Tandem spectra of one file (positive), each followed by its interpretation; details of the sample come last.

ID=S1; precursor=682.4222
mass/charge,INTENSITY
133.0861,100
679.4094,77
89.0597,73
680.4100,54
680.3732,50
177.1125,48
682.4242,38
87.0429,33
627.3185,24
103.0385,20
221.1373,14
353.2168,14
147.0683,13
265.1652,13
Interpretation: Fragments: 177.1125 C8H17O4+, 133.0861 C6H13O3+, 89.0597 C4H9O2+. Likely formula C29H60O16 ([M+NH4]+, ion C29H64NO16+). tR 185 s.

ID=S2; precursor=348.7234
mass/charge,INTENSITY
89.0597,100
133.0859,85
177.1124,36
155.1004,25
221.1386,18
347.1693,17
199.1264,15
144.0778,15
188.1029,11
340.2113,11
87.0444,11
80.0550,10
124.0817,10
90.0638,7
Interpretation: Small ions: 133.0859 C6H13O3+, 89.0597 C4H9O2+, 87.0444 C4H7O2+. No formula scored well. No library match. tR 186 s.

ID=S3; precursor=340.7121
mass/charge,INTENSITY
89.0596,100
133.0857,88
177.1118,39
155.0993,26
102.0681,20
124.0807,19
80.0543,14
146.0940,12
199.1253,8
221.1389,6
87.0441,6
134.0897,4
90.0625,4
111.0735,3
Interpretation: Small ions: 89.0596 C4H9O2+, 87.0441 C4H7O2+. No formula scored well. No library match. tR 187 s.

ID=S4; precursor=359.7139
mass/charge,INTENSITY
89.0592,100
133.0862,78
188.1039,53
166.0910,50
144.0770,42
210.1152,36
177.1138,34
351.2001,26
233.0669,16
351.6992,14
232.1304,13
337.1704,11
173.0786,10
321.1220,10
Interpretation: Small ions: 133.0862 C6H13O3+, 89.0592 C4H9O2+. No formula scored well. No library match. tR 188 s.

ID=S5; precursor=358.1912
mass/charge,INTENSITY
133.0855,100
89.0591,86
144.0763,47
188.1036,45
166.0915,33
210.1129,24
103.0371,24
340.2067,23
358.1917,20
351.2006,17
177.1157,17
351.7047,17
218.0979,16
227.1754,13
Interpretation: Small ions: 89.0591 C4H9O2+. No formula scored well. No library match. tR 189 s.

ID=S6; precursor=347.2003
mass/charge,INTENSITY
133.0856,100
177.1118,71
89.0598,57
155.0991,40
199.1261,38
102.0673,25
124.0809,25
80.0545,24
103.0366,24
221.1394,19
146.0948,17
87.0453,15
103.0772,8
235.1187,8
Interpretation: Small ions: 89.0598 C4H9O2+. Formula candidates: C16H31N2O4S+ 0.08. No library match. tR 189 s.

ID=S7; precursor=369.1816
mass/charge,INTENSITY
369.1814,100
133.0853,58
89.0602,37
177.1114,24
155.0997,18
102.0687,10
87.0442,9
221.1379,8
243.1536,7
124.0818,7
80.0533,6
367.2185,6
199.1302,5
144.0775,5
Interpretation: Likely formula C21H24N2O4 ([M+H]+, ion C21H25N2O4+). A better scan would help confirm this. tR 189 s.

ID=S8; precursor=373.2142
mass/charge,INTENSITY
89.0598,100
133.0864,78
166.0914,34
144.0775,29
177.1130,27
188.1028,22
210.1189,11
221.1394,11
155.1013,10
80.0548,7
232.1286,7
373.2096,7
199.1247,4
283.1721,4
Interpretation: Likely magnesium adduct ion: MgC11H33N4O8+. tR 190 s.

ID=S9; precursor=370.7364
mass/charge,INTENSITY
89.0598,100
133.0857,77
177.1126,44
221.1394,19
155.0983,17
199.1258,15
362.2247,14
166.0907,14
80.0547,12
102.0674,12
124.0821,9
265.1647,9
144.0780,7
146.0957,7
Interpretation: Small ions: 146.0957 C10H12N+, 89.0598 C4H9O2+. No formula scored well. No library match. tR 190 s.

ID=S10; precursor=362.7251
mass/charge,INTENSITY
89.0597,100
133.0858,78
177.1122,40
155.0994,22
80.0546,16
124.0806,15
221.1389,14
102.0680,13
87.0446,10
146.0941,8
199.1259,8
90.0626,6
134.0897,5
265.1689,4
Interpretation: Small ions: 89.0597 C4H9O2+, 87.0446 C4H7O2+. No formula scored well. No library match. tR 191 s.

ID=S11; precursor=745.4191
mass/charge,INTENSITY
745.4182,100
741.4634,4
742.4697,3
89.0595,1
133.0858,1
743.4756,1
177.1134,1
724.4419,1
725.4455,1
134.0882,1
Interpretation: Ion formula probably C32H66NaO17+. A better scan would help confirm this. tR 191 s.

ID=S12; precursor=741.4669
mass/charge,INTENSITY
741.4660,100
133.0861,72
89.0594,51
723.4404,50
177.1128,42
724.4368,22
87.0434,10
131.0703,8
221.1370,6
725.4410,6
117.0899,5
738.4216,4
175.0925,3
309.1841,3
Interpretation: Precursor loses NH3 to 724.4368. Small ions: 133.0861 C6H13O3+, 131.0703 C6H11O3+, 89.0594 C4H9O2+, 87.0434 C4H7O2+. No formula scored well. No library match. tR 191 s.

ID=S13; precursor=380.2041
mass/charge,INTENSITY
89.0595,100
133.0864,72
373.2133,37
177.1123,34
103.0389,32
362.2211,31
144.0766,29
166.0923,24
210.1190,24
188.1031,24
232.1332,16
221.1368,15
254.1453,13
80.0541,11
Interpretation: Ion formula probably C20H30NO6+. A better scan would help confirm this. tR 192 s.

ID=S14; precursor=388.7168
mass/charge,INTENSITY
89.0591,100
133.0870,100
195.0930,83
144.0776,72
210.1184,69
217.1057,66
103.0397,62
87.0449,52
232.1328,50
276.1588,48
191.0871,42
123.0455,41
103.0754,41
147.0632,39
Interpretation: Small ions: 103.0397 C4H7O3+, 89.0591 C4H9O2+. No formula scored well. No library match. tR 192 s.

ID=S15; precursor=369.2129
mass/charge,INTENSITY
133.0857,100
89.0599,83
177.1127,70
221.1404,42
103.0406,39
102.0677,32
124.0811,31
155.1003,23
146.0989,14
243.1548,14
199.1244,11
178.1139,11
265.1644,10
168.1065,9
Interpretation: Likely magnesium adduct ion: MgC15H36NO5Cl+. tR 192 s.

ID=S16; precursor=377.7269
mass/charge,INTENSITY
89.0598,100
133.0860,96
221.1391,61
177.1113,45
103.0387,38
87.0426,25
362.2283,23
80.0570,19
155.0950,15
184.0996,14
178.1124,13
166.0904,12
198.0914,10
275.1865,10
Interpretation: Small ions: 133.0860 C6H13O3+, 103.0387 C4H7O3+, 89.0598 C4H9O2+. No formula scored well. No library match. tR 192 s.

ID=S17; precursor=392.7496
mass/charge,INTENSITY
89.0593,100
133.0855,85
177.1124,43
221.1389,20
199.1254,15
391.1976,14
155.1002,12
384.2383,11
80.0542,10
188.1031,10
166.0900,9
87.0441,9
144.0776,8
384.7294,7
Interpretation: Small ions: 89.0593 C4H9O2+, 87.0441 C4H7O2+. No formula scored well. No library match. tR 193 s.

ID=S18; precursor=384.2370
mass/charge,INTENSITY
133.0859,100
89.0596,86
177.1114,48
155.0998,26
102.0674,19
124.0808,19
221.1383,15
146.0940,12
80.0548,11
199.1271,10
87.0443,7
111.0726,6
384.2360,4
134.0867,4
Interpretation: Ion formula probably C20H34NO6+. A better scan would help confirm this. tR 194 s.

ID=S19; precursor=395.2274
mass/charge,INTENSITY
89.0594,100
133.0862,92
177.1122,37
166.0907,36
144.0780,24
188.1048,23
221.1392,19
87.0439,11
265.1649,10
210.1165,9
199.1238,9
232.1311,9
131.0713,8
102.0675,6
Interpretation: Ion formula probably C18H35O9+. Another ion of the same compound would help confirm this. tR 194 s.

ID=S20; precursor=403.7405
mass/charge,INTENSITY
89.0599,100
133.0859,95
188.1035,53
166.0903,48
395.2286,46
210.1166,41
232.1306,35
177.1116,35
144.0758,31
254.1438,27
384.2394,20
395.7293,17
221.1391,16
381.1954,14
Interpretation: Small ions: 144.0758 C5H10N3O2+, 133.0859 C6H13O3+, 89.0599 C4H9O2+. No formula scored well. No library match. tR 194 s.

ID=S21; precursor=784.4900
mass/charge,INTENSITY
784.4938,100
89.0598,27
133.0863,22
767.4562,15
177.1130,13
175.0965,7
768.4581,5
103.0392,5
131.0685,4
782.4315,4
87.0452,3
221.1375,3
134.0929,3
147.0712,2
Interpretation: Likely HO-PEG17-OH, OCCOCCOCCOCCOCCOCCOCCOCCOCCOCCOCCOCCOCCOCCOCCOCCOCCO (C34H70O18, [M+NH4]+). A better scan would help confirm this. tR 195 s.
Possible structures for C34H70O18 [M+NH4]+ (probability): HO-PEG17-OH, OCCOCCOCCOCCOCCOCCOCCOCCOCCOCCOCCOCCOCCOCCOCCOCCOCCO (0.86); not listed (0.14)

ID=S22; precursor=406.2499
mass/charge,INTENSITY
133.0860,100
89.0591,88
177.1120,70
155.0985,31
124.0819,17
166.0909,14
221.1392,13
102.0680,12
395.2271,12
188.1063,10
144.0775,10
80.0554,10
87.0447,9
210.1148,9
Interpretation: Small ions: 133.0860 C6H13O3+, 89.0591 C4H9O2+, 87.0447 C4H7O2+. No formula scored well. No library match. tR 195 s.

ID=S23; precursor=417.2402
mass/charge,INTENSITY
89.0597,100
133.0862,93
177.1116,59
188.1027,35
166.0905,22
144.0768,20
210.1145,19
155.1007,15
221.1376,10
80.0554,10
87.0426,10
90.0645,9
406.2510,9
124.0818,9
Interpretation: Small ions: 133.0862 C6H13O3+, 89.0597 C4H9O2+. No formula scored well. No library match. tR 195 s.

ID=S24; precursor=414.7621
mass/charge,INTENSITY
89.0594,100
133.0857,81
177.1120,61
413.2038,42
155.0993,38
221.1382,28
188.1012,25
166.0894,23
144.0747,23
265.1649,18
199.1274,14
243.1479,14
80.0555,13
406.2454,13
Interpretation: Small ions: 89.0594 C4H9O2+. No formula scored well. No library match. tR 195 s.

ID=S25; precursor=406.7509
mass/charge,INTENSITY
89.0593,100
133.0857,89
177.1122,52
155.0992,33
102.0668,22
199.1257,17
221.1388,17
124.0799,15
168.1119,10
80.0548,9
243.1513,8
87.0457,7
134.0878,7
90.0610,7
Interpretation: Small ions: 89.0593 C4H9O2+. No formula scored well. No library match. tR 196 s.

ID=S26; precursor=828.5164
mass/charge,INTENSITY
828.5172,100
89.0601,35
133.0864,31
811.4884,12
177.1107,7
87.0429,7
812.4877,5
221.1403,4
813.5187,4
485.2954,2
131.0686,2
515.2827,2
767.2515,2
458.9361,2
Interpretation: Precursor loses NH3 to 811.4884. Fragment formulas: 133.0864 C6H13O3+, 89.0601 C4H9O2+. Tentatively OCCOCCOCCOCCOCCOCCOCCOCCOCCOCCOCCOCCOCCOCCOCCOCCOCCOCCO (C36H74O19, [M+NH4]+). tR 196 s.
Possible structures for C36H74O19 [M+NH4]+ (probability): OCCOCCOCCOCCOCCOCCOCCOCCOCCOCCOCCOCCOCCOCCOCCOCCOCCOCCO (0.61); not listed (0.39)

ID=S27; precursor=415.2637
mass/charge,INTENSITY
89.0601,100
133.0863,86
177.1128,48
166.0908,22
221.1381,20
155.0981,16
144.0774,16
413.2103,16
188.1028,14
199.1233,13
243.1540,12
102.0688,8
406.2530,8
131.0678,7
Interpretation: Small ions: 133.0863 C6H13O3+, 89.0601 C4H9O2+. No formula scored well. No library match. tR 197 s.

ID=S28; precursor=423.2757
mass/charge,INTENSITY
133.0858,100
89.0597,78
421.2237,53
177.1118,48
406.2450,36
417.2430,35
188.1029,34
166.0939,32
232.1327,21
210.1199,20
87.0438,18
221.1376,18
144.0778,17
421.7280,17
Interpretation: Small ions: 89.0597 C4H9O2+, 87.0438 C4H7O2+. No formula scored well. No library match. tR 197 s.

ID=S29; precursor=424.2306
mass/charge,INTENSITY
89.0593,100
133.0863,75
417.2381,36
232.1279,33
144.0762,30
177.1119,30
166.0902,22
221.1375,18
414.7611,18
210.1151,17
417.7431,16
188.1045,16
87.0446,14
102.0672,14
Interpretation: Likely magnesium adduct ion: MgC16H37N4O5Cl+. tR 197 s.

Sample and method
Organism or sample type: Homo sapiens
MS platform: maXis
Study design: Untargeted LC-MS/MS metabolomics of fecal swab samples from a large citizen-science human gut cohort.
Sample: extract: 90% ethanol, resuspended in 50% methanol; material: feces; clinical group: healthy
Title: AmericanGut3K dataset
Repository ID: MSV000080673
